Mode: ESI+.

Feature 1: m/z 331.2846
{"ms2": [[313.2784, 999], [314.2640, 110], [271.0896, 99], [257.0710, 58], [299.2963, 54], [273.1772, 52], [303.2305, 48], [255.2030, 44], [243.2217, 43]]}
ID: Tentative composition C19H39O4+. It comes off at 578 s.

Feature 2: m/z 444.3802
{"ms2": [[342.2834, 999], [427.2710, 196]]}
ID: Tentative composition C24H50N3O4+. A better scan would help confirm this. Much of the strong signal is not assigned to this ion. It comes off at 579 s.

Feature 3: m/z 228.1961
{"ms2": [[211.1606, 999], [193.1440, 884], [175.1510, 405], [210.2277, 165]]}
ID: Tentative composition C13H26NO2+. Much of the strong signal is not assigned to this ion. It comes off at 580 s.

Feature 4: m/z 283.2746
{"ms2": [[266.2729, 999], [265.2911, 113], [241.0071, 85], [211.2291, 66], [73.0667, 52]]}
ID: Tentative composition C17H35N2O+. It comes off at 580 s.

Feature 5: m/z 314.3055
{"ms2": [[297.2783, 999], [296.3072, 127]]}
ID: The ion is C19H40NO2+. It comes off at 585 s.

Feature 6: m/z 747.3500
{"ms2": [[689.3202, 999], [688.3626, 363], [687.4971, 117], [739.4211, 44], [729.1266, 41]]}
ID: Candidate ion formulas, none certain: C33H60KN2O12S+ (score 0.11, explains 57%). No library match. It comes off at 602 s.

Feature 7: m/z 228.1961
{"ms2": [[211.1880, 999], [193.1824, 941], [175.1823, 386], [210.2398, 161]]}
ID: Tentative composition C13H26NO2+. A better scan would help confirm this. Much of the strong signal is not assigned to this ion. It comes off at 611 s.

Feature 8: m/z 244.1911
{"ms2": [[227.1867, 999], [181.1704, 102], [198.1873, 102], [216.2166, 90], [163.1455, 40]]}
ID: Tentative composition C13H26NO3+. A better scan would help confirm this. It comes off at 613 s.

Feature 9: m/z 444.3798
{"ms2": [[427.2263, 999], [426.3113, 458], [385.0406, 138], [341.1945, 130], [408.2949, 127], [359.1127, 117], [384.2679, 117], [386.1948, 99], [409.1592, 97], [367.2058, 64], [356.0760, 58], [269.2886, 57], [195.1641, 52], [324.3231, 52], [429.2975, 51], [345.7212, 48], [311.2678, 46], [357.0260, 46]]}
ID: Reads as siloxane background ion. A better scan would help confirm this. It comes off at 620 s.

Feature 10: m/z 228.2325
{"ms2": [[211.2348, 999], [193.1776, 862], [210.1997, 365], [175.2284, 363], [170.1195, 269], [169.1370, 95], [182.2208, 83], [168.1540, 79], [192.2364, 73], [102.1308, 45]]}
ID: Tentative composition C14H30NO+. A better scan would help confirm this. It comes off at 622 s.

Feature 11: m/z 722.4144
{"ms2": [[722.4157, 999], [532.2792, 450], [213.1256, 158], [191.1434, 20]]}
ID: [M+Na]+ of C42H57N3O6; best candidate, uncertain: Antioxidant TH-1790, Cc1cc(C(C)(C)C)c(O)c(C)c1Cn1c(=O)n(Cc2c(C)cc(C(C)(C)C)c(O)c2C)c(=O)n(Cc2c(C)cc(C(C)(C)C)c(O)c2C)c1=O. Class: Benzene and substituted derivatives. It comes off at 633 s.
Structure candidates for C42H57N3O6 [M+Na]+, most likely first: Antioxidant TH-1790, Cc1cc(C(C)(C)C)c(O)c(C)c1Cn1c(=O)n(Cc2c(C)cc(C(C)(C)C)c(O)c2C)c(=O)n(Cc2c(C)cc(C(C)(C)C)c(O)c2C)c1=O (0.57) | CCc1cc(Cn2c(=O)n(Cc3cc(CC)c(O)c(C(C)(C)C)c3)c(=O)n(Cc3cc(CC)c(O)c(C(C)(C)C)c3)c2=O)cc(C(C)(C)C)c1O (0.04) | CC(C)c1cc(Cn2c(=O)n(Cc3cc(C(C)C)c(O)c(C(C)C)c3)c(=O)n(Cc3cc(C(C)C)c(O)c(C(C)C)c3)c2=O)cc(C(C)C)c1O (0.04) | something else (0.35)
Annotated peaks: 191.1434: C13H19O+ | 213.1256: C13H18NaO+ | 532.2792: C29H39N3NaO5+ | 722.4157: precursor

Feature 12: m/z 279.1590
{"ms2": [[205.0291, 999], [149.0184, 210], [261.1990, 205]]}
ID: The ion is C16H23O4+. A better scan would help confirm this. Much of the strong signal is not assigned to this ion. It comes off at 644 s.

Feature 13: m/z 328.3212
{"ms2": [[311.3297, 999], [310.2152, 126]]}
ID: The ion is C20H42NO2+. Much of the strong signal is not assigned to this ion. It comes off at 656 s.

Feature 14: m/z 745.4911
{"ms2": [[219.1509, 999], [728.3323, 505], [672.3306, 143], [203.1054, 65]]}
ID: Tentative composition C44H65N4O6+. This ion alone may not settle the call. It comes off at 661 s.

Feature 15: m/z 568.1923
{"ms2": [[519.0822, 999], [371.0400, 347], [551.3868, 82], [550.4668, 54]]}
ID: Reads as siloxane background ion. A better scan would help confirm this. It comes off at 664 s.

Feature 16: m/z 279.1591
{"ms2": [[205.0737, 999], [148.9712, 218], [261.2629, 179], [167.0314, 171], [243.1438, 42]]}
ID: The ion is C16H23O4+. A better scan would help confirm this. Much of the strong signal is not assigned to this ion. It comes off at 669 s.

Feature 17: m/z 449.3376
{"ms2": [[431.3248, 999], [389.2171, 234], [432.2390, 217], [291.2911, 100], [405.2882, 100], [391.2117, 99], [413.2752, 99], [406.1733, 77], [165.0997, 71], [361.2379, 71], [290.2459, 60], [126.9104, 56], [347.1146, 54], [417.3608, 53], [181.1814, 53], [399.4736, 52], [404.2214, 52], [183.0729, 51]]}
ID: Tentative composition C26H45N2O4+. A better scan would help confirm this. It comes off at 671 s.

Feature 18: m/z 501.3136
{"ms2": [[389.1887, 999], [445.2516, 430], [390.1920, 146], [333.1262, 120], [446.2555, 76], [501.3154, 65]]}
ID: Ion C30H46O4P+, likely [M+H]+ of C30H45O4P; structure open. It comes off at 674 s.
Structure candidates for C30H45O4P [M+H]+, most likely first: CC1c2cc(C(C)(C)C)cc(C(C)(C)C)c2OP(=O)(O)Oc2c1cc(C(C)(C)C)cc2C(C)(C)C (0.22) | Cc1c(C(C)(C)C)cc(C(C)(C)C)c2c1-c1c(C)c(C(C)(C)C)cc(C(C)(C)C)c1OP(=O)(O)O2 (0.06) | CC(C)(C)c1cc2c(c(C(C)(C)C)c1)OP(=O)(O)Oc1c(cc(C(C)(C)C)cc1C(C)(C)C)CC2 (0.04) | something else (0.68)
Annotated peaks: 333.1262: C18H22O4P+ | 389.1887: C22H30O4P+ | 445.2516: C26H38O4P+ (C4H8 lost) | 501.3154: precursor

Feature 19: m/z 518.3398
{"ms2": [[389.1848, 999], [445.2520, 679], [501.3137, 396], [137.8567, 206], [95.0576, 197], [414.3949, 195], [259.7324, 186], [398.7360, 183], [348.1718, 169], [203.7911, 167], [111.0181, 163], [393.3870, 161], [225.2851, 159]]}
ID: Tentative composition C30H49NO4P+. This ion alone may not settle the call. It comes off at 685 s.

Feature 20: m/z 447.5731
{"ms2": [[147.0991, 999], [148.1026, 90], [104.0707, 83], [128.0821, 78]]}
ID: Small ions: 128.0821 C5H10N3O+, 104.0707 C4H10NO2+. Formula: undetermined. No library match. It comes off at 699 s.

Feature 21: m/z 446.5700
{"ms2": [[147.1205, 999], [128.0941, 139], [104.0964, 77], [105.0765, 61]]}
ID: Reads as siloxane background ion. A better scan would help confirm this. It comes off at 700 s.

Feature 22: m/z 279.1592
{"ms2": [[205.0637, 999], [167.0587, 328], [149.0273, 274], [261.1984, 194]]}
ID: The ion is C16H23O4+. A better scan would help confirm this. Much of the strong signal is not assigned to this ion. It comes off at 701 s.

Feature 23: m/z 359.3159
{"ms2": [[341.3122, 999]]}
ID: The ion is C21H43O4+. Much of the strong signal is not assigned to this ion. It comes off at 704 s.

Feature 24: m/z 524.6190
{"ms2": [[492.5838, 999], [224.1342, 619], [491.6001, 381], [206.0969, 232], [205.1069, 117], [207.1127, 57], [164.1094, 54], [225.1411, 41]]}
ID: Reads as inorganic or metal-containing ion. A better scan would help confirm this. It comes off at 707 s.

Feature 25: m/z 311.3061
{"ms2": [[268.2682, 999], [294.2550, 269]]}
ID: Tentative composition C19H39N2O+. Much of the strong signal is not assigned to this ion. It comes off at 711 s.

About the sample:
Species: Homo sapiens
MS platform: LTQ Velos ETD
Study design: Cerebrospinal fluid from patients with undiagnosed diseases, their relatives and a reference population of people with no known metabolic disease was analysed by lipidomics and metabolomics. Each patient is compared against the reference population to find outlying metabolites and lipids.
Run details: material: cerebrospinal fluid; method: LC-MS/MS lipidomics, positive mode; clinical group: reference population, no known metabolic disease
Title: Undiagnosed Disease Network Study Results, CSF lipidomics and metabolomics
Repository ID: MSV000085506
